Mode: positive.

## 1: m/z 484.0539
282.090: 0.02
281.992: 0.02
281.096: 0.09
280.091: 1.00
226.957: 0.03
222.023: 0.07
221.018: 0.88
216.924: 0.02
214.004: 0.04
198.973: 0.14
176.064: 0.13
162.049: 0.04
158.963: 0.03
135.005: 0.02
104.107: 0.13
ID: Tentative composition C23H19ClN3O3S2+. (p = 0.52). Observed at 0.3 min.
Fragment ions: 198.973 C7H4ClN2OS+

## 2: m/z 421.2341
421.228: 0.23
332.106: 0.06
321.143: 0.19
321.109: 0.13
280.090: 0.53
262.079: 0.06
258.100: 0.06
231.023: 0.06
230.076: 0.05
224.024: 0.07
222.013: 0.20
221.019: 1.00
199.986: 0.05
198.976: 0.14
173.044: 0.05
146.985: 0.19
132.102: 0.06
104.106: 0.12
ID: Tentatively Tri(butoxyethyl)phosphate, CCCCOCCOP(=O)(OCCOCCCC)OCCOCCCC (C18H39O7P, [M+Na]+). Class: Organic phosphoric acids and derivatives. This scan alone may not settle the call. (p = 0.53). Observed at 0.6 min.
Ranked candidates for C18H39O7P [M+Na]+: Tri(butoxyethyl)phosphate, CCCCOCCOP(=O)(OCCOCCCC)OCCOCCCC (59%); other (41%)
Fragment ions: 421.228 precursor; 321.143 C12H27NaO6P+; 321.109 C11H23NaO7P+; 146.985 C4H4O4P+

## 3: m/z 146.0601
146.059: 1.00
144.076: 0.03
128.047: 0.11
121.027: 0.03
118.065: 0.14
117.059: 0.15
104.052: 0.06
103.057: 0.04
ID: Ion formula C9H8NO+; adduct and structure open. This scan alone may not settle the call. Observed at 1.1 min.

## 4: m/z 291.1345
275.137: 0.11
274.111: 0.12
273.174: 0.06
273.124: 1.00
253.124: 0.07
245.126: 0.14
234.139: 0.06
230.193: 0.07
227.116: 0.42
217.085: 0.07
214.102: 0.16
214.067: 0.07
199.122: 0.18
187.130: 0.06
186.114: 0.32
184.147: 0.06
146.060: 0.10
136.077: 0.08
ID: Tentative composition C15H19N2O4+. (p = 0.54). Observed at 1.1 min.
Fragment ions: 273.124 C15H17N2O3+ (loss of H2O); 245.126 C14H17N2O2+ (loss of CH2O2); 227.116 C14H15N2O+ (loss of CH2O2 + H2O); 217.085 C13H13O3+ (loss of C2H6N2O); 199.122 C13H15N2+ (loss of C2H4O4); 146.060 C9H8NO+

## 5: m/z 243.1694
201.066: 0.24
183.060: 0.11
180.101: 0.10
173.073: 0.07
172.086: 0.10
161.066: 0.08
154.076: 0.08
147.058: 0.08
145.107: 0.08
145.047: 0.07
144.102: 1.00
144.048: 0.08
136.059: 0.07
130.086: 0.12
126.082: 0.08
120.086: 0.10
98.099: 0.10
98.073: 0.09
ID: Tentative composition C12H23N2O3+. (p = 0.53). Observed at 1.6 min.
Fragment ions: 180.101 C10H14NO2+ (loss of C2H9NO); 144.102 C7H14NO2+ (loss of C5H9NO); 130.086 C6H12NO2+

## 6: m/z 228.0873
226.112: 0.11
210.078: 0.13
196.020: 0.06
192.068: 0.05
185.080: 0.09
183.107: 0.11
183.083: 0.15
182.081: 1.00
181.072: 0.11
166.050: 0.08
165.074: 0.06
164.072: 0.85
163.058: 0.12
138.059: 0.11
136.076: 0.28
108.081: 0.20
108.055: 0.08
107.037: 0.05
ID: Tentative composition C10H14NO5+. Class: Carboxylic acids and derivatives. (p = 0.55). Observed at 2.2 min.
Fragment ions: 185.080 C9H13O4+ (loss of HNCO); 182.081 C9H12NO3+ (loss of CH2O2); 166.050 C8H8NO3+ (loss of C2H6O2); 136.076 C8H10NO+ (loss of C2H4O4); 108.081 C7H10N+

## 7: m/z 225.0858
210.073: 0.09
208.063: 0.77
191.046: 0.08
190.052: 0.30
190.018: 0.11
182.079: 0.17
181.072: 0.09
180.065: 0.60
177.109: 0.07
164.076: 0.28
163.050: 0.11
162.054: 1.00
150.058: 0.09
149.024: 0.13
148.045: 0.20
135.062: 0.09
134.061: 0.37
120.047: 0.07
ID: Tentative composition C10H13N2O4+. This scan alone may not settle the call. Observed at 2.2 min.

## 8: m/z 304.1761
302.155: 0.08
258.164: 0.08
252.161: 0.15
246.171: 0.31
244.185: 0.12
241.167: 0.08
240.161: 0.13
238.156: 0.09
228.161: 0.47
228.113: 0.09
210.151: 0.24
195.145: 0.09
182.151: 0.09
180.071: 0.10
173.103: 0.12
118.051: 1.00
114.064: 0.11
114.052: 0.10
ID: Precursor loses CH2O2 + H2O to 240.161. Tentative formulas, best first: C14H26NO6+ (56% of fragment height). Observed at 2.5 min.

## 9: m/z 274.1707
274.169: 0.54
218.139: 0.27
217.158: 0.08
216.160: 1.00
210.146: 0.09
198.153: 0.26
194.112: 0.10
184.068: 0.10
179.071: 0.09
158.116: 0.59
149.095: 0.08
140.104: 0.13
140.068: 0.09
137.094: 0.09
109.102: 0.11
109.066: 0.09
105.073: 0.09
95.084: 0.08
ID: Fragments with one fitting formula: 109.102 C8H13+, 109.066 C7H9O+. Observed at 2.5 min.

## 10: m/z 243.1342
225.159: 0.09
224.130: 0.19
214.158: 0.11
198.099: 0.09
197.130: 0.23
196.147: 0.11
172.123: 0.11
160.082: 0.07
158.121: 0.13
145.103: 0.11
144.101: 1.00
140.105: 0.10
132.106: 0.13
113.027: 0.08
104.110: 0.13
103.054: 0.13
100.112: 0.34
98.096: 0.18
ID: Tentative composition C11H19N2O4+. This scan alone may not settle the call. (p = 0.61). Observed at 2.5 min.
Fragment ions: 197.130 C10H17N2O2+ (loss of CH2O2); 144.101 C7H14NO2+ (loss of C4H5NO2); 103.054 C8H7+; 100.112 C6H14N+; 98.096 C6H12N+

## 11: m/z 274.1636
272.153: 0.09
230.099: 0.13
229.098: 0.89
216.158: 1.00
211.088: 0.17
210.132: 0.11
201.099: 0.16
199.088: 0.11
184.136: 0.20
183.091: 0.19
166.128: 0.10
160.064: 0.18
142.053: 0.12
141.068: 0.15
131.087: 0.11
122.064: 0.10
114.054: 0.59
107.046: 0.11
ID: No annotation. Observed at 2.7 min.

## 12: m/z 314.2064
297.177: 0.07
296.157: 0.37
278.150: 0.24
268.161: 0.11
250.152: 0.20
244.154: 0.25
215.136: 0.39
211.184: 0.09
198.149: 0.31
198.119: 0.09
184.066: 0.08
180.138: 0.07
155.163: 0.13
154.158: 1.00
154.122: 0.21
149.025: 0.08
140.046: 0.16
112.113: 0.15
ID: Fragments with one fitting formula: 154.158 C10H20N+, 112.113 C7H14N+. Observed at 2.7 min.

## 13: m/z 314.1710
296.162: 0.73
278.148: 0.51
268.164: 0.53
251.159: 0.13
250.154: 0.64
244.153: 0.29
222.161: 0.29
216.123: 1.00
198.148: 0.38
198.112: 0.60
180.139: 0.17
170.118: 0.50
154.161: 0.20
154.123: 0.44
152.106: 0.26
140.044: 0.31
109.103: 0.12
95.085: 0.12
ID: Tentative composition C14H24N3O5+. This scan alone may not settle the call. (p = 0.74). Observed at 2.7 min.
Fragment ions: 296.162 C14H22N3O4+ (loss of H2O); 278.148 C14H20N3O3+ (loss of 2 H2O); 268.164 C13H22N3O3+ (loss of CH2O2); 250.154 C13H20N3O2+ (loss of CH2O2 + H2O); 244.153 C12H22NO4+ (loss of C2H2N2O); 222.161 C12H20N3O+ (loss of C2H4O4); 216.123 C10H18NO4+ (loss of C4H6N2O); 198.148 C11H20NO2+; 198.112 C10H16NO3+; 180.139 C11H18NO+; 170.118 C9H16NO2+; 154.123 C9H16NO+; 152.106 C9H14NO+; 140.044 C5H6N3O2+; 95.085 C7H11+

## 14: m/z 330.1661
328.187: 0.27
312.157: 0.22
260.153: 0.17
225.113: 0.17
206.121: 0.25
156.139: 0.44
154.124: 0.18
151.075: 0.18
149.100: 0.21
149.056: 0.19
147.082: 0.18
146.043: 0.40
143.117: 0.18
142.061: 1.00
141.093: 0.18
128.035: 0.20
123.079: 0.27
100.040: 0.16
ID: Precursor loses H2O to 312.157. Fragments with one fitting formula: 154.124 C9H16NO+, 100.040 C4H6NO2+. Observed at 2.8 min.

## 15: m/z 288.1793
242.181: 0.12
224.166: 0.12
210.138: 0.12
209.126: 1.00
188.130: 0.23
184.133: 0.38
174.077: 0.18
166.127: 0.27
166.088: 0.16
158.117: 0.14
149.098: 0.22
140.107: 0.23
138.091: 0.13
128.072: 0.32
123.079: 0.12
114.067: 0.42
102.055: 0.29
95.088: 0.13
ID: Likely formula C14H25NO5 ([M+H]+, ion C14H26NO5+). (p = 0.76). Observed at 2.8 min.
Fragment ions: 224.166 C13H22NO2+ (loss of CH2O2 + H2O); 184.133 C10H18NO2+; 174.077 C7H12NO4+; 158.117 C8H16NO2+; 140.107 C8H14NO+; 138.091 C8H12NO+; 128.072 C6H10NO2+; 123.079 C8H11O+; 102.055 C4H8NO2+

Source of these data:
Source given for the study: animalia
Instrument: maXis
Preparation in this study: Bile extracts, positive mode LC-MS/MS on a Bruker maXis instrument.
Method: positive mode LC-MS/MS, maXis
Material: bile
Title: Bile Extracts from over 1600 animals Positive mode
